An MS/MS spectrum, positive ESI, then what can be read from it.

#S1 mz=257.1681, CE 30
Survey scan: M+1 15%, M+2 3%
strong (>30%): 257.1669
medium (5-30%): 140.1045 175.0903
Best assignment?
Ion formula probably C13H25N2OS+. This scan alone may not settle the call. Observed at 1507 s.

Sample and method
Species: Caenorhabditis elegans
Acquired on: Thermo Orbitrap ID-X Tribrid
Medium: NGM plates with OP50, 51 mM NaCl
Genotype: wild type
Material: whole worms (day 1 adults)
Method: positive mode lipidomics, C18
Time: day 1 adult
Run details: sample source: C.Elegans tissue
Title: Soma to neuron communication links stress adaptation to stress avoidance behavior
